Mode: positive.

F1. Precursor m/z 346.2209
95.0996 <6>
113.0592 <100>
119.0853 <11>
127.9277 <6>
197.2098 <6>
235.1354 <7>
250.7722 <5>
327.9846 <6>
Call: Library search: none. Ranked ion formulas (unconfirmed): C17H32NO6+ (score 0.25, explains 47%). Small ions: 119.0853 C9H11+, 113.0592 C6H9O2+. tR 6.5 min.

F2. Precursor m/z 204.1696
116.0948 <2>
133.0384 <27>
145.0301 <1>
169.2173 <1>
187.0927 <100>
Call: Ion formula C9H22N3O2+; adduct and structure open. A better scan would help confirm this. Much of the strong signal is not assigned to this ion. tR 5.4 min.

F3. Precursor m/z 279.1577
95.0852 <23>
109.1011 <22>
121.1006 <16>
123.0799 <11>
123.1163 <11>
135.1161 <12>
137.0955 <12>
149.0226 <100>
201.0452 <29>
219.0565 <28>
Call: Likely formula C16H22O4 ([M+H]+, ion C16H23O4+). tR 6.6 min.
Peak formulas, by exact mass: 149.0226 C8H5O3+ | 137.0955 C9H13O+ | 135.1161 C10H15+ | 123.1163 C9H15+ | 123.0799 C8H11O+ | 121.1006 C9H13+ | 109.1011 C8H13+ | 95.0852 C7H11+
Chance of each structure for C16H22O4 [M+H]+: Dibutyl phthalate, CCCCOC(=O)c1ccccc1C(=O)OCCCC, p=30% | Diisobutyl phthalate, CC(C)COC(=O)c1ccccc1C(=O)OCC(C)C, p=7% | not listed, p=63%

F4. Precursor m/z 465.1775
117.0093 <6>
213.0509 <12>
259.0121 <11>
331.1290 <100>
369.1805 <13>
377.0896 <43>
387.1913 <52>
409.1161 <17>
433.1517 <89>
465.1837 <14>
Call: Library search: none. Ranked ion formulas (unconfirmed): C20H35O8P2+ (score 0.58, explains 97%). Top candidate: [M+H]+ of C20H34O8P2. If C20H35O8P2+: fragments: 433.1517 C19H31O7P2+, 409.1161 C16H27O8P2+, 377.0896 C15H23O7P2+, 369.1805 C19H30O5P+, 259.0121 C6H13O7P2+. Neutral losses: CH4O to 433.1517, C4H8 to 409.1161. tR 7.1 min.

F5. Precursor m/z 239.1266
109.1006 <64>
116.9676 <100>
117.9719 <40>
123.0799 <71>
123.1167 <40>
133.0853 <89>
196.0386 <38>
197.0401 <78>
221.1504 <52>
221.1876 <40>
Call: Best ion formula, uncertain: C13H19O4+. tR 5.8 min.

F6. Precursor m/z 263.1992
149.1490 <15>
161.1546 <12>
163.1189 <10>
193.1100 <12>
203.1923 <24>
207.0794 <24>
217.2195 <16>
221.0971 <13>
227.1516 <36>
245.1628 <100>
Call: Ion formula C17H27O2+; adduct and structure open. A better scan would help confirm this. Much of the strong signal is not assigned to this ion. tR 6.7 min.

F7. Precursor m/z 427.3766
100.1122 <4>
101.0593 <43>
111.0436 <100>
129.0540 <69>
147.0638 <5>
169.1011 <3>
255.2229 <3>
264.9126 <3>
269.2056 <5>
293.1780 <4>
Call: Likely formula C26H50O4 ([M+H]+, ion C26H51O4+). Likely class: Fatty Acyls. tR 6.8 min.
Peak formulas, by exact mass: 147.0638 C6H11O4+ | 129.0540 C6H9O3+ | 111.0436 C6H7O2+ | 101.0593 C5H9O2+
Chance of each structure for C26H50O4 [M+H]+: bis(8-methylnonyl) hexanedioate, CC(C)CCCCCCCOC(=O)CCCCC(=O)OCCCCCCCC(C)C, p=21% | didecyl hexanedioate, CCCCCCCCCCOC(=O)CCCCC(=O)OCCCCCCCCCC, p=8% | bis(5-methyl-2-propan-2-ylhexyl) hexanedioate, CC(C)CCC(COC(=O)CCCCC(=O)OCC(CCC(C)C)C(C)C)C(C)C, p=3% | not listed, p=68%

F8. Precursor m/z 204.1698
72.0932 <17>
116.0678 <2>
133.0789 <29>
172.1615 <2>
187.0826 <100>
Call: Ion formula C9H22N3O2+; adduct and structure open. A better scan would help confirm this. Much of the strong signal is not assigned to this ion. tR 6.4 min.

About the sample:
Source: Mus musculus
Instrument: LTQ Orbitrap Velos Pro
Preparation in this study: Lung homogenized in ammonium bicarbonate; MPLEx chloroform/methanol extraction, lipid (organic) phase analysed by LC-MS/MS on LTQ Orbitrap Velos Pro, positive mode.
Sample: time: 7 days; material: lung; method: lipidomics LC-MS/MS positive mode, LTQ Orbitrap Velos Pro
Data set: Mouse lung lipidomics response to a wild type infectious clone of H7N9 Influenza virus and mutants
